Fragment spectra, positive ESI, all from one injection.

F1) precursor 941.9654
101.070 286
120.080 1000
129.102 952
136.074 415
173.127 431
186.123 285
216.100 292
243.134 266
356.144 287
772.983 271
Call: Low-mass fragments fit 101.070 C4H9N2O+. Eluted at 7.9 min.

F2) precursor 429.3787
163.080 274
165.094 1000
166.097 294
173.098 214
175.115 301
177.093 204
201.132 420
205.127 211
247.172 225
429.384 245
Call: No annotation. Eluted at 13.5 min.

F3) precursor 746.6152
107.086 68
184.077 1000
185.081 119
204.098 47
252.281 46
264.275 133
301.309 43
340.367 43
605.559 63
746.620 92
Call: Ion formula probably C41H85N3O6P+. This scan alone may not settle the call. Eluted at 13.1 min.

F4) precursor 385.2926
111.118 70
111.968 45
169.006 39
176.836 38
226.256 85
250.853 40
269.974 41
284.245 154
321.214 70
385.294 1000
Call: Low-mass fragments fit 111.118 C8H15+. Eluted at 9.7 min.

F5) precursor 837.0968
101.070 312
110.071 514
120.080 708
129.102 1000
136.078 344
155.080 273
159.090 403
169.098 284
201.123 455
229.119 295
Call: Low-mass fragments fit 101.070 C4H9N2O+. Eluted at 7.9 min.

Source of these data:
Source: Homo sapiens
Acquired on: maXis
Material: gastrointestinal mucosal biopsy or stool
Method: aqueous extract, maXis
Dataset: Human dataset
Accession: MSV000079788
